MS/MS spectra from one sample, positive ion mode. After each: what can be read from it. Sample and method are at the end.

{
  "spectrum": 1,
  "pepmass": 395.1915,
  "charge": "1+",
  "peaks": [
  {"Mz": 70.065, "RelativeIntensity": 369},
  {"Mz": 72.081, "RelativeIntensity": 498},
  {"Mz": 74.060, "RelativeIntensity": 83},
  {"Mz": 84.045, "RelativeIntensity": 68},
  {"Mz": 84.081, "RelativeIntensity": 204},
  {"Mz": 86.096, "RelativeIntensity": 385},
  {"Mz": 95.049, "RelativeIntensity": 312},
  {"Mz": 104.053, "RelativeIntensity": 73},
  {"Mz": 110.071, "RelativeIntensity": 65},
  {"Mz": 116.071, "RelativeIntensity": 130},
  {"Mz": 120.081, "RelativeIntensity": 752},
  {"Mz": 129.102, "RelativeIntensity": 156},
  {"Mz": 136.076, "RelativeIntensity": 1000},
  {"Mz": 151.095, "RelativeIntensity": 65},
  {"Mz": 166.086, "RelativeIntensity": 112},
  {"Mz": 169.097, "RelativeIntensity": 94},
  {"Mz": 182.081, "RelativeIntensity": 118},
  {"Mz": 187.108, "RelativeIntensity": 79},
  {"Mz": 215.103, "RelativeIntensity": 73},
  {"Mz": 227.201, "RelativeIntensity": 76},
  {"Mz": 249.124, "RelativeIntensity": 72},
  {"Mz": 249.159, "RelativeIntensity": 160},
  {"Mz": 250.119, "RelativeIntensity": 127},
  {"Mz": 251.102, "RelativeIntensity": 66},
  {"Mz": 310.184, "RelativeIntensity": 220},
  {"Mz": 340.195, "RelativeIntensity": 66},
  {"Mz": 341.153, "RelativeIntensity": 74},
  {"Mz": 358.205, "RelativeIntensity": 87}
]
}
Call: Tentatively Asn-Tyr-Val, CC(C)C(NC(=O)C(Cc1ccc(O)cc1)NC(=O)C(N)CC(N)=O)C(=O)O or a related isomer (C18H26N4O6, [M+H]+). Estimated probability 0.50. tR 79 s.
Assigned peaks: 70.065: C4H8N+; 72.081: C4H10N+; 74.060: C3H8NO+; 84.045: C4H6NO+; 84.081: C5H10N+; 86.096: C5H12N+; 95.049: C6H7O+; 110.071: C5H8N3+; 116.071: C5H10NO2+; 120.081: C8H10N+; 129.102: C6H13N2O+; 136.076: C8H10NO+; 166.086: C9H12NO2+; 169.097: C8H13N2O2+; 182.081: C9H12NO3+; 187.108: C8H15N2O3+; 215.103: C9H15N2O4+; 249.124: C13H17N2O3+; 249.159: C14H21N2O2+; 250.119: C12H16N3O3+; 251.102: C12H15N2O4+

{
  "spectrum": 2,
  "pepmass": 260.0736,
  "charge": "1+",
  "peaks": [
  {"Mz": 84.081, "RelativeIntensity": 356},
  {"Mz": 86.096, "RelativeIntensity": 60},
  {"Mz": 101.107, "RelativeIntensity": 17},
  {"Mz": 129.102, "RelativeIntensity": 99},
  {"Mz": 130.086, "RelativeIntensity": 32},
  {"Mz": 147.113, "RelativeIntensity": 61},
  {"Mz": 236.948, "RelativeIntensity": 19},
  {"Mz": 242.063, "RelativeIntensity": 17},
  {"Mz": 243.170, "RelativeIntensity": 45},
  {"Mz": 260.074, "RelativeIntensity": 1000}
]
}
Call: Ion C8H15NNaO7+, likely [M+Na]+ of C8H15NO7; structure open. Estimated probability 0.79. tR 93 s.
Structure candidates for C8H15NO7 [M+Na]+, most likely first: CC(NC(=O)C(O)C(O)C(O)CO)C(=O)O (in silico), p=0.17; other, p=0.83
Assigned peaks: 84.081: C5H10N+; 86.096: C5H12N+; 130.086: C6H12NO2+; 242.063: C8H13NNaO6+ loss of H2O; 260.074: precursor

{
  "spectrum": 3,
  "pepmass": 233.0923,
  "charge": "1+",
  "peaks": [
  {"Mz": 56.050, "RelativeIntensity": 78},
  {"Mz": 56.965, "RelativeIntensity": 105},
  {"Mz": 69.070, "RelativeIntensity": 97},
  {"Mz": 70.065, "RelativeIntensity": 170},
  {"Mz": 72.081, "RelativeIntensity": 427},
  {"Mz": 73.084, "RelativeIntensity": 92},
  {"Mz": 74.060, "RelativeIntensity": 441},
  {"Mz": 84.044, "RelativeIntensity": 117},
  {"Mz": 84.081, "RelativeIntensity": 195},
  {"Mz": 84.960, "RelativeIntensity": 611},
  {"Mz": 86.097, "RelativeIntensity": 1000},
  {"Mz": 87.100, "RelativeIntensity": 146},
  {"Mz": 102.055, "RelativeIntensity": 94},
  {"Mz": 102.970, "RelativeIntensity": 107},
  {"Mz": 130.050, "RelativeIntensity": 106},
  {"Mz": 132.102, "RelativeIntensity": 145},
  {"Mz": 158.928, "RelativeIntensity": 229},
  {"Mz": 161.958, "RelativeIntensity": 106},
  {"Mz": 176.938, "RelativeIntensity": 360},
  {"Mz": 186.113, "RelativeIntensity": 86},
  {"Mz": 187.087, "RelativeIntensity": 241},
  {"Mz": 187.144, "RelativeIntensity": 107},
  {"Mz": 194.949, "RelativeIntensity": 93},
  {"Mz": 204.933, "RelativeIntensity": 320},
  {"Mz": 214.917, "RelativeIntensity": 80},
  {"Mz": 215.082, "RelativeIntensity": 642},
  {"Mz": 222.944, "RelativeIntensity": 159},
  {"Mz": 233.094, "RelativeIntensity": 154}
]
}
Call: Tentative composition C12H13N2O3+. This ion alone may not settle the call. tR 94 s.

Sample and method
Sample origin: Homo sapiens
Acquired on: Q Exactive
Study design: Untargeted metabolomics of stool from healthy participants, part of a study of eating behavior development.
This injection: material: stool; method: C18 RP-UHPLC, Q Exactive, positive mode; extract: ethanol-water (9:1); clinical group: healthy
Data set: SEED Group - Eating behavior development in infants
